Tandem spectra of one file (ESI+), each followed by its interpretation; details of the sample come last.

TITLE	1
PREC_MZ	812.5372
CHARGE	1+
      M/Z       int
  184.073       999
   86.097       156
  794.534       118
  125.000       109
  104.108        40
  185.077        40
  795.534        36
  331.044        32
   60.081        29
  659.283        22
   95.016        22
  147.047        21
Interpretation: C44H79NO10P+; most likely C44H78NO10P as [M+H]+. No structure assigned. Confidence 0.70. RT = 106 s.
Peaks: m/z 794.534 C44H77NO9P+ loss of H2O; m/z 125.000 C2H6O4P+; m/z 104.108 C5H14NO+; m/z 86.097 C5H12N+

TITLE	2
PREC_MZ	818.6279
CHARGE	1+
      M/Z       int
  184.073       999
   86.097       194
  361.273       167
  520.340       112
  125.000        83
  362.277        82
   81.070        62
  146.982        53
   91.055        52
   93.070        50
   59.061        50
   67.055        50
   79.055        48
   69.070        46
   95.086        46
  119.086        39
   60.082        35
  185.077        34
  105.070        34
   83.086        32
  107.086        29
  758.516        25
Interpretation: Ion formula probably C45H89NO9P+. This ion alone may not settle the call. Confidence 0.64. RT = 491 s.
Peaks: m/z 520.340 C26H51NO7P+; m/z 361.273 C23H37O3+; m/z 125.000 C2H6O4P+; m/z 95.086 C7H11+; m/z 93.070 C7H9+; m/z 91.055 C7H7+; m/z 86.097 C5H12N+; m/z 81.070 C6H9+; m/z 79.055 C6H7+; m/z 69.070 C5H9+; m/z 67.055 C5H7+

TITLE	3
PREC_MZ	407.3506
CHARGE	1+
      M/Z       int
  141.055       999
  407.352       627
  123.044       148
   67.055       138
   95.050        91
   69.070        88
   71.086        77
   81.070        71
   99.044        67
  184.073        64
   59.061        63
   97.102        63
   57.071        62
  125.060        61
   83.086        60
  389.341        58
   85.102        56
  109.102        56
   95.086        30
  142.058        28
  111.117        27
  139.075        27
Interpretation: C26H47O3+; most likely C26H46O3 as [M+H]+. No structure assigned. Confidence 0.82. RT = 266 s.
Peaks: m/z 407.352 C26H47O3+ precursor; m/z 389.341 C26H45O2+ loss of H2O; m/z 141.055 C7H9O3+; m/z 125.060 C7H9O2+; m/z 123.044 C7H7O2+; m/z 109.102 C8H13+; m/z 99.044 C5H7O2+; m/z 97.102 C7H13+; m/z 95.050 C6H7O+; m/z 85.102 C6H13+; m/z 83.086 C6H11+; m/z 81.070 C6H9+; m/z 71.086 C5H11+; m/z 69.070 C5H9+; m/z 67.055 C5H7+; m/z 57.071 C4H9+
Chance of each structure for C26H46O3 [M+H]+: 2-heptadecyl-4-hydroxy-2,3,4,6,7,8-hexahydrochromen-5-one, CCCCCCCCCCCCCCCCCC1CC(O)C2=C(CCCC2=O)O1, p=0.11; CC(C)CCCC(C)CCCC(C)CCCC1(C)CCC2=C(CCC(O)C2=O)O1 (in silico), p=0.07; 3-henicos-1-enyloxane-2,6-dione, CCCCCCCCCCCCCCCCCCCC=CC1CCC(=O)OC1=O, p=0.03; something else, p=0.79

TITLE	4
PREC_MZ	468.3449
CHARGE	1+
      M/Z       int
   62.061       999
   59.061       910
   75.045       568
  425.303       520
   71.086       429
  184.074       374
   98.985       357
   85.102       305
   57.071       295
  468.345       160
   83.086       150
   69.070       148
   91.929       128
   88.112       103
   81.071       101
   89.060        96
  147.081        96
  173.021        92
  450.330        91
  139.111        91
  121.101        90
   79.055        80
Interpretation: A weak lead: LPE O-18:0, C23H50NO6P, [M+H]+. This scan alone may not settle the call. Confidence 0.63. RT = 167 s.
Peaks: m/z 468.345 C23H51NO6P+ precursor; m/z 425.303 C21H46O6P+ loss of C2H5N; m/z 173.021 C3H10O6P+; m/z 147.081 C10H11O+; m/z 139.111 C9H15O+; m/z 121.101 C9H13+; m/z 98.985 H4O4P+; m/z 88.112 C5H14N+; m/z 85.102 C6H13+; m/z 83.086 C6H11+; m/z 81.071 C6H9+; m/z 79.055 C6H7+; m/z 75.045 C3H7O2+; m/z 71.086 C5H11+; m/z 69.070 C5H9+; m/z 62.061 C2H8NO+; m/z 57.071 C4H9+

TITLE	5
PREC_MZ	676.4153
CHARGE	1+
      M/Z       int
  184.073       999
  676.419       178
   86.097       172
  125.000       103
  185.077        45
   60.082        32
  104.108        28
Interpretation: Likely the lipid PC 26:3;O2 (C34H62NO10P, [M+H]+). Confidence 0.86. RT = 91 s.
Peaks: m/z 676.419 C34H63NO10P+ precursor; m/z 125.000 C2H6O4P+; m/z 86.097 C5H12N+

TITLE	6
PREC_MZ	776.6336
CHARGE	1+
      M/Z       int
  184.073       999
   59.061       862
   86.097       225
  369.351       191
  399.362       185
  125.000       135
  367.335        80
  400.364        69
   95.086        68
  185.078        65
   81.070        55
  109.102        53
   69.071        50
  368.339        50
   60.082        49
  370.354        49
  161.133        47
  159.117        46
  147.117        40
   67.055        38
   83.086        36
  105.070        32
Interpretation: Fragments with one fitting formula: 109.102 C8H13+, 95.086 C7H11+, 86.097 C5H12N+, 81.070 C6H9+, 59.061 C2H7N2+. Formula: undetermined. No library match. RT = 697 s

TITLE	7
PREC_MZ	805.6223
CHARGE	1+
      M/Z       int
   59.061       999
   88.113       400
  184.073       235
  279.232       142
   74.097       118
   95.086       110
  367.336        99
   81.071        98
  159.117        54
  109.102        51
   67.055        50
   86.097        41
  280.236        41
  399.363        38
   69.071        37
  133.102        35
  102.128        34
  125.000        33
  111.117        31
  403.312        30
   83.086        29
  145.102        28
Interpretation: Fragments with one fitting formula: 109.102 C8H13+, 95.086 C7H11+, 88.113 C5H14N+, 81.071 C6H9+, 74.097 C4H12N+, 59.061 C2H7N2+. Formula: undetermined. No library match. RT = 696 s

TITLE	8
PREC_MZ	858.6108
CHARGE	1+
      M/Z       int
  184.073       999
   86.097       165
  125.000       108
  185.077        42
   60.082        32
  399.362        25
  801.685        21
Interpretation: Ion formula probably C45H90NNaO10P+. This ion alone may not settle the call. Confidence 0.57. RT = 667 s.
Peaks: m/z 86.097 C5H12N+

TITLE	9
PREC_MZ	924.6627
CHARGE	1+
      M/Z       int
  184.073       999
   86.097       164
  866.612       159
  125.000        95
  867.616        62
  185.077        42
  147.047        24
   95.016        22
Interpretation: Likely the lipid PC 44:5;O2 (C52H94NO10P, [M+H]+). Confidence 0.76. RT = 216 s.
Peaks: m/z 866.612 C49H87O10P+•; m/z 125.000 C2H6O4P+; m/z 86.097 C5H12N+

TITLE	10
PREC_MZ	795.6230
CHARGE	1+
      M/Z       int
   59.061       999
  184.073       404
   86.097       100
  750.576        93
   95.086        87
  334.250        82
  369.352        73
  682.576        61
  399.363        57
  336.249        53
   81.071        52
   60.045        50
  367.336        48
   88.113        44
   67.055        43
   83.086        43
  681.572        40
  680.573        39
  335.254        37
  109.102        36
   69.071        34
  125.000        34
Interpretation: Fragments with one fitting formula: 95.086 C7H11+, 86.097 C5H12N+, 81.071 C6H9+, 60.045 C2H6NO+, 59.061 C2H7N2+. Formula: undetermined. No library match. RT = 668 s

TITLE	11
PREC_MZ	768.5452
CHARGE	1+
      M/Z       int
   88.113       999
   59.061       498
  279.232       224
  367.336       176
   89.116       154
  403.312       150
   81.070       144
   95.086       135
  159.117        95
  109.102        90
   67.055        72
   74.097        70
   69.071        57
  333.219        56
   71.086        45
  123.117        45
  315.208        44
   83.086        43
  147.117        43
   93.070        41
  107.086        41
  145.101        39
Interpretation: Fragments with one fitting formula: 109.102 C8H13+, 95.086 C7H11+, 88.113 C5H14N+, 81.070 C6H9+, 74.097 C4H12N+, 69.071 C5H9+, 67.055 C5H7+, 59.061 C2H7N2+. Formula: undetermined. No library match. RT = 679 s

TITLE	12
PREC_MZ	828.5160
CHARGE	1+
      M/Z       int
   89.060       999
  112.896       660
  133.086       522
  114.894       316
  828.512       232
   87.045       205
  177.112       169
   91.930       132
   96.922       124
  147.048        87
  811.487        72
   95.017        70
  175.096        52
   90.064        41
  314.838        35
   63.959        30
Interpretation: [M+NH4]+ of C36H74O19; best candidate, uncertain: OCCOCCOCCOCCOCCOCCOCCOCCOCCOCCOCCOCCOCCOCCOCCOCCOCCOCCO. Confidence 0.59. RT = 44 s.
Peaks: m/z 828.512 C36H78NO19+ precursor; m/z 811.487 C36H75O19+ loss of NH3; m/z 177.112 C8H17O4+; m/z 175.096 C8H15O4+; m/z 133.086 C6H13O3+; m/z 89.060 C4H9O2+; m/z 87.045 C4H7O2+
Chance of each structure for C36H74O19 [M+NH4]+: OCCOCCOCCOCCOCCOCCOCCOCCOCCOCCOCCOCCOCCOCCOCCOCCOCCOCCO, p=0.59; something else, p=0.41

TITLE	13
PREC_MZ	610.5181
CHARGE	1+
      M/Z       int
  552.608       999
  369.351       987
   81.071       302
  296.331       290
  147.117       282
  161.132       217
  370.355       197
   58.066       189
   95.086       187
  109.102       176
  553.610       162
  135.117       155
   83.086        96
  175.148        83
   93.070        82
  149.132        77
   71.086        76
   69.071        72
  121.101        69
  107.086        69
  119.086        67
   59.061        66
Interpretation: Ion formula C40H68NO3+; adduct and structure open. Confidence 0.99. RT = 660 s.
Peaks: m/z 369.351 C27H45+; m/z 296.331 C20H42N+; m/z 175.148 C13H19+; m/z 161.132 C12H17+; m/z 149.132 C11H17+; m/z 147.117 C11H15+; m/z 135.117 C10H15+; m/z 121.101 C9H13+; m/z 119.086 C9H11+; m/z 109.102 C8H13+; m/z 107.086 C8H11+; m/z 95.086 C7H11+; m/z 93.070 C7H9+; m/z 83.086 C6H11+; m/z 81.071 C6H9+; m/z 71.086 C5H11+; m/z 69.071 C5H9+

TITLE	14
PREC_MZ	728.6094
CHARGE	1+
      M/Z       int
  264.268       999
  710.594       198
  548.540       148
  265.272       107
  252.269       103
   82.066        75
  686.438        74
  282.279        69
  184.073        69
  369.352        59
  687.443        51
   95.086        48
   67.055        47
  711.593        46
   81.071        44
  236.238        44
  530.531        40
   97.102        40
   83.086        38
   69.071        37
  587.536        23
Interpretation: A weak lead: HexCer 36:1;O2, C42H81NO8, [M+H]+. Confidence 0.59. RT = 550 s.
Peaks: m/z 710.594 C42H80NO7+ loss of H2O; m/z 548.540 C36H70NO2+; m/z 530.531 C36H68NO+; m/z 369.352 C27H45+; m/z 282.279 C18H36NO+; m/z 264.268 C18H34N+; m/z 252.269 C17H34N+; m/z 236.238 C16H30N+; m/z 95.086 C7H11+; m/z 82.066 C5H8N+; m/z 81.071 C6H9+; m/z 67.055 C5H7+

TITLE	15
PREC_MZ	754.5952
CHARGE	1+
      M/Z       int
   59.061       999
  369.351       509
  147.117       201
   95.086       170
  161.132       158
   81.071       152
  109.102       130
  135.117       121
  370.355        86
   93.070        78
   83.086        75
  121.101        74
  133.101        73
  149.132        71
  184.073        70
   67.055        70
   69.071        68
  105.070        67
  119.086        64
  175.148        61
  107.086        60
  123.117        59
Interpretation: Fragments with one fitting formula: 149.132 C11H17+, 147.117 C11H15+, 135.117 C10H15+, 133.101 C10H13+, 123.117 C9H15+, 121.101 C9H13+, 119.086 C9H11+, 109.102 C8H13+, 107.086 C8H11+, 105.070 C8H9+, 95.086 C7H11+, 93.070 C7H9+, 83.086 C6H11+, 81.071 C6H9+, 69.071 C5H9+, 67.055 C5H7+, 59.061 C2H7N2+. Formula: undetermined. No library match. RT = 629 s

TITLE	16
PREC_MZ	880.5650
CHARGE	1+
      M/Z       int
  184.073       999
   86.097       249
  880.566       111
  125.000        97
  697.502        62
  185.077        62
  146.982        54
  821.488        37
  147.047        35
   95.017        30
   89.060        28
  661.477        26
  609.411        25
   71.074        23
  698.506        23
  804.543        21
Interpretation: Ion formula probably C46H84NNaO11P+. This ion alone may not settle the call. Confidence 0.78. RT = 234 s.
Peaks: m/z 880.566 C46H84NNaO11P+ precursor; m/z 146.982 C2H5NaO4P+; m/z 86.097 C5H12N+

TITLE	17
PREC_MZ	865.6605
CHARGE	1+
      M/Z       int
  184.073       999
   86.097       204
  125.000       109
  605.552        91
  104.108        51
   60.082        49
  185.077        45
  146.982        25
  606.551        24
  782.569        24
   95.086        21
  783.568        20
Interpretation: Fragments with one fitting formula: 104.108 C5H14NO+, 86.097 C5H12N+. Formula: undetermined. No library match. RT = 521 s

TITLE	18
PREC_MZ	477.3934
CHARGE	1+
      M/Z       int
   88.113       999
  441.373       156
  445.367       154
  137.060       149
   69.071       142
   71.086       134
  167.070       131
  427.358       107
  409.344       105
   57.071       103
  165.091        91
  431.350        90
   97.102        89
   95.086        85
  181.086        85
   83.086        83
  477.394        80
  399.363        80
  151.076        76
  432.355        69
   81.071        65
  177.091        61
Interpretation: Ion formula probably C30H53O4+. RT = 339 s

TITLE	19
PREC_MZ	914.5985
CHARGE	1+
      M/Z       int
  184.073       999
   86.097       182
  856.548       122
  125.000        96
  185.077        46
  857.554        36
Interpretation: A weak lead: PC 44:10;O2, C52H84NO10P, [M+H]+. Confidence 0.65. RT = 216 s.
Peaks: m/z 856.548 C49H79NO9P+ loss of C3H6O; m/z 125.000 C2H6O4P+; m/z 86.097 C5H12N+

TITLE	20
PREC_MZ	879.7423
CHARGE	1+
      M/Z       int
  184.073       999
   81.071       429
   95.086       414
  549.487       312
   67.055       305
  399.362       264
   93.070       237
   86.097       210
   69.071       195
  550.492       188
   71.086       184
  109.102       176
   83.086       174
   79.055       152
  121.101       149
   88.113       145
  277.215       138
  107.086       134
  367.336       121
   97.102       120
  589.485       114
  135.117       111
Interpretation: Fragments with one fitting formula: 135.117 C10H15+, 121.101 C9H13+, 109.102 C8H13+, 107.086 C8H11+, 97.102 C7H13+, 95.086 C7H11+, 93.070 C7H9+, 88.113 C5H14N+, 86.097 C5H12N+, 83.086 C6H11+, 81.071 C6H9+, 79.055 C6H7+, 71.086 C5H11+, 69.071 C5H9+, 67.055 C5H7+. Formula: undetermined. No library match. RT = 695 s

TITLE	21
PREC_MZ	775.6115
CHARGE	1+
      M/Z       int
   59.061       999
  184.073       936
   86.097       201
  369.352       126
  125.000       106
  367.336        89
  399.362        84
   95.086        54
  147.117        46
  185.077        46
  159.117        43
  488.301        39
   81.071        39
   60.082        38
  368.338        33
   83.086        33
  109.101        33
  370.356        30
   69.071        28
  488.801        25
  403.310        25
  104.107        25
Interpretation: Fragments with one fitting formula: 95.086 C7H11+, 86.097 C5H12N+, 59.061 C2H7N2+. Formula: undetermined. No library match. RT = 696 s

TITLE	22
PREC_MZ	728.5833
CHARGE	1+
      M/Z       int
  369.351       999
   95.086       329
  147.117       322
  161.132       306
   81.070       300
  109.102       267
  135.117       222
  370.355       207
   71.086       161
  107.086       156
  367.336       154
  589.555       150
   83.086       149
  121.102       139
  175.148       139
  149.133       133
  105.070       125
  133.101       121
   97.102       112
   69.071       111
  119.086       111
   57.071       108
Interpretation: Fragments with one fitting formula: 149.133 C11H17+, 147.117 C11H15+, 135.117 C10H15+, 133.101 C10H13+, 121.102 C9H13+, 119.086 C9H11+, 109.102 C8H13+, 107.086 C8H11+, 105.070 C8H9+, 97.102 C7H13+, 95.086 C7H11+, 83.086 C6H11+, 81.070 C6H9+, 71.086 C5H11+, 69.071 C5H9+, 57.071 C4H9+. Tentative formulas, best first: C45H78NO6+ 0.49. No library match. RT = 634 s

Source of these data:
Sample origin: Homo sapiens
Material: plasma
Extract: chloroform/methanol (2:1)
Data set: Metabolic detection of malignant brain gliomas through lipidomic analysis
Keywords: Malignant brain gliomas, Lipidomics
Repository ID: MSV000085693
